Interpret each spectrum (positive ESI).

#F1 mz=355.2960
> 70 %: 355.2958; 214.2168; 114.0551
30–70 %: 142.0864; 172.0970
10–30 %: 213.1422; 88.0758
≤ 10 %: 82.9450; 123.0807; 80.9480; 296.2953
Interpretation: C20H39N2O3+; most likely C20H38N2O3 as [M+H]+. No structure assigned. It comes off at 607 s.
Fragment ions: m/z 88.0758 C4H10NO+; m/z 114.0551 C5H8NO2+; m/z 123.0807 C8H11O+; m/z 142.0864 C7H12NO2+; m/z 172.0970 C8H14NO3+ (loss of C12H25N); m/z 214.2168 C13H28NO+ (loss of C7H11NO2); m/z 296.2953 C19H38NO+ (loss of CHNO2); m/z 355.2958 precursor

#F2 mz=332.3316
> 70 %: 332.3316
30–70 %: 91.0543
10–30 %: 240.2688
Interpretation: [M]+ of C23H42N; a weak lead is Benzyl-dimethyl-tetradecylammonium, CCCCCCCCCCCCCC[N+](C)(C)Cc1ccccc1 or something close to it. Likely class: Benzene and substituted derivatives. It comes off at 609 s.
Fragment ions: m/z 91.0543 C7H7+; m/z 240.2688 C16H34N+ (loss of C7H8); m/z 332.3316 precursor
Structure candidates, most likely first: Benzyl-dimethyl-tetradecylammonium, CCCCCCCCCCCCCC[N+](C)(C)Cc1ccccc1 as [M]+ (0.63); N-benzylhexadecan-1-amine, CCCCCCCCCCCCCCCCNCc1ccccc1 as [M+H]+ (0.04); other (0.33)

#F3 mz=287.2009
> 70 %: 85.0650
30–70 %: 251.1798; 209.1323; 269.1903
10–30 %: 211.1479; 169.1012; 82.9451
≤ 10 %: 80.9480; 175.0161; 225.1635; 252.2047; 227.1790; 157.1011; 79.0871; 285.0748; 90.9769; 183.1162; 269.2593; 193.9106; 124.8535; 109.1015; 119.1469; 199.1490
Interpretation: C19H27O2+; most likely C19H26O2 as [M+H]+. No structure assigned. It comes off at 609 s.
Fragment ions: m/z 85.0650 C5H9O+; m/z 109.1015 C8H13+ (loss of C11H14O2); m/z 157.1011 C12H13+ (loss of C7H14O2); m/z 169.1012 C13H13+ (loss of C6H14O2); m/z 183.1162 C14H15+ (loss of C5H12O2); m/z 199.1490 C15H19+ (loss of C4H8O2); m/z 209.1323 C16H17+ (loss of C3H10O2); m/z 211.1479 C16H19+ (loss of C3H8O2); m/z 225.1635 C17H21+ (loss of C2H6O2); m/z 227.1790 C17H23+ (loss of C2H4O2); m/z 251.1798 C19H23+ (loss of 2 H2O); m/z 269.1903 C19H25O+ (loss of H2O)
Structure candidates for C19H26O2 [M+H]+, most likely first: CC12CCC3C(=CC=C4CC(O)CCC43C)C1CCC2=O (0.07); 19-Nor-4-hydroxyabieta-8,11,13-trien-7-one, CC(C)c1ccc2c(c1)C(=O)CC1C(C)(O)CCCC21C (0.04); other (0.89)

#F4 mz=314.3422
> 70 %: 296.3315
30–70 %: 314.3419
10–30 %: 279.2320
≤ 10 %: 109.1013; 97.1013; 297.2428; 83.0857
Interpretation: Likely the lipid SPB 20:0;O (C20H43NO, [M+H]+). It comes off at 610 s.
Fragment ions: m/z 83.0857 C6H11+; m/z 97.1013 C7H13+; m/z 109.1013 C8H13+; m/z 296.3315 C20H42N+ (loss of H2O); m/z 314.3419 precursor

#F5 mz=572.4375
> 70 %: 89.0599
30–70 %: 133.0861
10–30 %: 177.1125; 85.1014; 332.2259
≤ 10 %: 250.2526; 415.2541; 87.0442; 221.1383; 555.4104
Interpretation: [M+NH4]+ of C28H58O10; a weak lead is CCCCCCCCCCOCCOCCOCCOCCOCCOCCOCCOCCOCCO or something close to it. It comes off at 610 s.
Fragment ions: m/z 85.1014 C6H13+; m/z 87.0442 C4H7O2+; m/z 89.0599 C4H9O2+; m/z 133.0861 C6H13O3+; m/z 177.1125 C8H17O4+; m/z 221.1383 C10H21O5+; m/z 250.2526 C17H32N+; m/z 415.2541 C18H39O10+ (loss of C10H23N); m/z 555.4104 C28H59O10+ (loss of NH3)
Structure candidates for C28H58O10 [M+NH4]+, most likely first: CCCCCCCCCCOCCOCCOCCOCCOCCOCCOCCOCCOCCO (0.51); CC(C)CCCCCCCOCCOCCOCCOCCOCCOCCOCCOCCOCCO (0.04); other (0.45)

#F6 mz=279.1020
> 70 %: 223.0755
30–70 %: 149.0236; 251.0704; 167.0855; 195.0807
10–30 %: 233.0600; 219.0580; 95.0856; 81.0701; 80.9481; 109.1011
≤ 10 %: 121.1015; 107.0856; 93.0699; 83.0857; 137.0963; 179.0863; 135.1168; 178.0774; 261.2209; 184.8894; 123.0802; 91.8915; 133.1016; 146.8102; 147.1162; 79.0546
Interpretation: Losses from the precursor: C2H4 to 251.0704, C2H6O to 233.0600. Tentative formulas, best first: C18H15O3+ 0.89. If C18H15O3+: fragment formulas: 251.0704 C16H11O3+, 233.0600 C16H9O2+, 223.0755 C15H11O2+, 195.0807 C14H11O+, 179.0863 C14H11+, 167.0855 C13H11+, 149.0236 C8H5O3+, 93.0699 C7H9+, 81.0701 C6H9+, 79.0546 C6H7+. It comes off at 611 s.

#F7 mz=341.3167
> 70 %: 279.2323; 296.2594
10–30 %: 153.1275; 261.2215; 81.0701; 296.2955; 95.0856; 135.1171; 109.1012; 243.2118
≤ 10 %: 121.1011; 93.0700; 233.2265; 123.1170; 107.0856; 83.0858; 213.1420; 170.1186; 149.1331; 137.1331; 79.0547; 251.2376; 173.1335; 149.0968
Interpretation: Losses from the precursor: CH3NO to 296.2955, C2H7N to 296.2594. Low-mass fragments fit 153.1275 C10H17O+, 149.1331 C11H17+, 137.1331 C10H17+, 135.1171 C10H15+, 123.1170 C9H15+, 121.1011 C9H13+, 109.1012 C8H13+, 107.0856 C8H11+, 95.0856 C7H11+, 93.0700 C7H9+, 83.0858 C6H11+, 81.0701 C6H9+, 79.0547 C6H7+. Tentative formulas, best first: C20H41N2O2+ 0.31. It comes off at 611 s.

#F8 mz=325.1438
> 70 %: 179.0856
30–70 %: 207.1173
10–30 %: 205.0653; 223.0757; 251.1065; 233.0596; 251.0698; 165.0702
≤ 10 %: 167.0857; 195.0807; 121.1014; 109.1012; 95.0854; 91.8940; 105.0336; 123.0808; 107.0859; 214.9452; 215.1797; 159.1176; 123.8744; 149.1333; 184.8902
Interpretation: C20H21O4+; most likely C20H20O4 as [M+H]+. No structure assigned. It comes off at 614 s.
Fragment ions: m/z 95.0854 C7H11+; m/z 105.0336 C7H5O+; m/z 107.0859 C8H11+; m/z 109.1012 C8H13+; m/z 121.1014 C9H13+; m/z 123.0808 C8H11O+; m/z 159.1176 C12H15+ (loss of C8H6O4); m/z 165.0702 C13H9+ (loss of C7H12O4); m/z 167.0857 C13H11+ (loss of C7H10O4); m/z 179.0856 C14H11+ (loss of C6H10O4); m/z 195.0807 C14H11O+ (loss of C6H10O3); m/z 205.0653 C15H9O+ (loss of C5H12O3); m/z 207.1173 C16H15+ (loss of C4H6O4); m/z 223.0757 C15H11O2+ (loss of C5H10O2); m/z 251.0698 C16H11O3+ (loss of C4H10O); m/z 251.1065 C17H15O2+ (loss of C3H6O2)
Structure candidates for C20H20O4 [M+H]+, most likely first: CCOC(=O)C1(C(=O)OCC)Cc2ccccc2-c2ccccc21 (in silico) (0.06); diethyl (E)-2,3-diphenylbut-2-enedioate, CCOC(=O)C(=C(C(=O)OCC)c1ccccc1)c1ccccc1 (0.04); CCOC(=O)C1c2ccccc2-c2ccccc2C1C(=O)OCC (in silico) (0.03); other (0.87)

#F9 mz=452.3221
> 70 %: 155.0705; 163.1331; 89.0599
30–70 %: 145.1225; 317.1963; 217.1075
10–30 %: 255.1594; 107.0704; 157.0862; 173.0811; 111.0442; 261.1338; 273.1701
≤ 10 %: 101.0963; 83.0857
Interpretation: [M+NH4]+ of C22H42O8, probably Bis[2-(2-butoxyethoxy)ethyl] hexandioate, CCCCOCCOCCOC(=O)CCCCC(=O)OCCOCCOCCCC. It comes off at 614 s.
Fragment ions: m/z 83.0857 C6H11+; m/z 89.0599 C4H9O2+; m/z 101.0963 C6H13O+; m/z 107.0704 C4H11O3+; m/z 111.0442 C6H7O2+; m/z 145.1225 C8H17O2+; m/z 155.0705 C8H11O3+; m/z 157.0862 C8H13O3+; m/z 163.1331 C8H19O3+; m/z 173.0811 C8H13O4+; m/z 217.1075 C10H17O5+
Structure candidates for C22H42O8 [M+NH4]+, most likely first: Bis[2-(2-butoxyethoxy)ethyl] hexandioate, CCCCOCCOCCOC(=O)CCCCC(=O)OCCOCCOCCCC (0.78); other (0.22)

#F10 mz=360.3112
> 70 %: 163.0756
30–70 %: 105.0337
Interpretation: Tentative formulas, best first: C20H42NO4+ 0.86. It comes off at 615 s.

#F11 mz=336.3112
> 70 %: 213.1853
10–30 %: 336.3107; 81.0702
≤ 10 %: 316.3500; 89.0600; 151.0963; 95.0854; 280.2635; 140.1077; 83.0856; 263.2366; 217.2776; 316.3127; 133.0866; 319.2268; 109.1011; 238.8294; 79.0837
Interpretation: Best ion formula, uncertain: C18H42NO4+. This spectrum alone may not be enough to confirm it. Some main peaks are unassigned, so the spectrum may be mixed. It comes off at 616 s.

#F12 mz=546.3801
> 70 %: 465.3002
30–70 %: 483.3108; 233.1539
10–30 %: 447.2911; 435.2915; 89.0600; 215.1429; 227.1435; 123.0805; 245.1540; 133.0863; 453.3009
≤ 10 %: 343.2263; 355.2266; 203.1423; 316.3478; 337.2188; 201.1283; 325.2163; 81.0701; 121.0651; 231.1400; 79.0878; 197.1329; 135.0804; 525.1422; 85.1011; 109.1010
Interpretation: Best ion formula, uncertain: C32H52NO6+. It comes off at 619 s.
Fragment ions: m/z 81.0701 C6H9+; m/z 85.1011 C6H13+; m/z 109.1010 C8H13+; m/z 121.0651 C8H9O+; m/z 123.0805 C8H11O+; m/z 135.0804 C9H11O+; m/z 197.1329 C15H17+; m/z 201.1283 C14H17O+; m/z 215.1429 C15H19O+; m/z 227.1435 C16H19O+; m/z 233.1539 C15H21O2+; m/z 245.1540 C16H21O2+; m/z 325.2163 C22H29O2+; m/z 343.2263 C22H31O3+; m/z 355.2266 C23H31O3+ (loss of C9H21NO3); m/z 447.2911 C30H39O3+ (loss of C2H13NO3); m/z 453.3009 C29H41O4+ (loss of C3H11NO2); m/z 465.3002 C30H41O4+ (loss of C2H11NO2); m/z 483.3108 C30H43O5+ (loss of C2H9NO)

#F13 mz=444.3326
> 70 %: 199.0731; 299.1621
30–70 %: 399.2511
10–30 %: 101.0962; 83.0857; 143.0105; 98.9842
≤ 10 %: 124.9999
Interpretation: C24H46NO6+; most likely C24H42O6 as [M+NH4]+. No structure assigned. Some main peaks are unassigned, so the spectrum may be mixed. It comes off at 619 s.

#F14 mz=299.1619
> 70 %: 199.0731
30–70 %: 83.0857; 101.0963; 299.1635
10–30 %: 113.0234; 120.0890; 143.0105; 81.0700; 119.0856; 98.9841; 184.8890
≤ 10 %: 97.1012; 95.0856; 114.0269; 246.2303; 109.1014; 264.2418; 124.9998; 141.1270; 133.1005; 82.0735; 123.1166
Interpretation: Likely Bis(2-butoxyethyl) hydrogen phosphate, CCCCOCCOP(=O)(O)OCCOCCCC or a close isomer (C12H27O6P, [M+H]+). Likely class: Organic phosphoric acids and derivatives. It comes off at 621 s.
Fragment ions: m/z 81.0700 C6H9+; m/z 83.0857 C6H11+; m/z 95.0856 C7H11+; m/z 97.1012 C7H13+; m/z 98.9841 H4O4P+; m/z 101.0963 C6H13O+ (loss of C6H15O5P); m/z 109.1014 C8H13+ (loss of C4H15O6P); m/z 113.0234 C5H5O3+ (loss of C7H23O3P); m/z 119.0856 C9H11+ (loss of C3H17O6P); m/z 123.1166 C9H15+ (loss of C3H13O6P); m/z 124.9998 C2H6O4P+ (loss of C10H22O2); m/z 133.1005 C10H13+ (loss of C2H15O6P); m/z 141.1270 C9H17O+ (loss of C3H11O5P); m/z 143.0105 C2H8O5P+ (loss of C10H20O); m/z 199.0731 C6H16O5P+ (loss of C6H12O); m/z 299.1635 precursor
Structure candidates for C12H27O6P [M+H]+, most likely first: Bis(2-butoxyethyl) hydrogen phosphate, CCCCOCCOP(=O)(O)OCCOCCCC (0.39); other (0.61)

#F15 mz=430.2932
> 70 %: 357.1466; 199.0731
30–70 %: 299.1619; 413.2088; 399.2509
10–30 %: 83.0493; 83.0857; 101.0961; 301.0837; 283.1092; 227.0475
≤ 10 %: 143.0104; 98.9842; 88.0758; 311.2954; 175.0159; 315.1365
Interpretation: Best ion formula, uncertain: C19H45NO7P+. It comes off at 621 s.
Fragment ions: m/z 83.0493 C5H7O+; m/z 83.0857 C6H11+; m/z 98.9842 H4O4P+; m/z 101.0961 C6H13O+; m/z 143.0104 C2H8O5P+; m/z 175.0159 C6H8O4P+; m/z 199.0731 C6H16O5P+; m/z 299.1619 C12H28O6P+ (loss of C7H17NO); m/z 399.2509 C18H40O7P+ (loss of CH5N)

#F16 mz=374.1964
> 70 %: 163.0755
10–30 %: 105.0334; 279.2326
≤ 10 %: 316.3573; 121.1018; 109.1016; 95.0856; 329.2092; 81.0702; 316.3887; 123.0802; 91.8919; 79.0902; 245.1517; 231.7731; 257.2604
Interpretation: Best ion formula, uncertain: C21H28NO5+. It comes off at 622 s.
Fragment ions: m/z 81.0702 C6H9+; m/z 95.0856 C7H11+; m/z 105.0334 C7H5O+; m/z 109.1016 C8H13+; m/z 121.1018 C9H13+; m/z 123.0802 C8H11O+; m/z 163.0755 C10H11O2+

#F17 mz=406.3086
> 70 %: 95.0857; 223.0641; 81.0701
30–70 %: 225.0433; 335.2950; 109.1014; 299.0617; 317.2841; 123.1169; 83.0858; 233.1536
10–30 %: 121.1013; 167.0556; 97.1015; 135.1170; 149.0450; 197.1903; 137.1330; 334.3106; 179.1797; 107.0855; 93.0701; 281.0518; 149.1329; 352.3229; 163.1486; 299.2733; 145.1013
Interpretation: Low-mass fragments fit 163.1486 C12H19+, 149.1329 C11H17+, 149.0450 C5H9O5+, 145.1013 C11H13+, 137.1330 C10H17+, 135.1170 C10H15+, 123.1169 C9H15+, 121.1013 C9H13+, 109.1014 C8H13+, 107.0855 C8H11+, 97.1015 C7H13+, 95.0857 C7H11+, 93.0701 C7H9+, 83.0858 C6H11+, 81.0701 C6H9+. It comes off at 623 s.

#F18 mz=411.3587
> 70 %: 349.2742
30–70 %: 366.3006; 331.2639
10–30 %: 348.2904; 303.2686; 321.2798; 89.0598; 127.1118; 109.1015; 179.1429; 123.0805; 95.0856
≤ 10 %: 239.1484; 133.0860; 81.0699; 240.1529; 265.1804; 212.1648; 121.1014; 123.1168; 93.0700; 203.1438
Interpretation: Losses from the precursor: C2H7N to 366.3006. Low-mass fragments fit 133.0860 C6H13O3+, 127.1118 C8H15O+, 123.0805 C8H11O+, 121.1014 C9H13+, 109.1015 C8H13+, 95.0856 C7H11+, 89.0598 C4H9O2+, 81.0699 C6H9+. Tentative formulas, best first: C24H47N2O3+ 0.30. It comes off at 625 s.

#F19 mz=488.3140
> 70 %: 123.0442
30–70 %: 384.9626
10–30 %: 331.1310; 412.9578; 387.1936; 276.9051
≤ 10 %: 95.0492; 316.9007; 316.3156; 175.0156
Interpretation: Best ion formula, uncertain: C25H47NO6P+. It comes off at 628 s.
Fragment ions: m/z 95.0492 C6H7O+; m/z 123.0442 C7H7O2+; m/z 175.0156 C6H8O4P+; m/z 331.1310 C15H24O6P+ (loss of C10H23N); m/z 387.1936 C19H32O6P+ (loss of C6H15N)

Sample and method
Source: Pseudo-nitzschia cuspidata
Instrument: Q Exactive
Study design: Cultures of the diatom Pseudo-nitzschia cuspidata treated with jasmonic acid were analysed by LC-MS on a Q Exactive, alongside domoic acid and related standards, blanks and QC runs.
Method: Q Exactive
Treatment: jasmonic acid
Dataset: 220420 PcuspJA EnvMetabOrbi
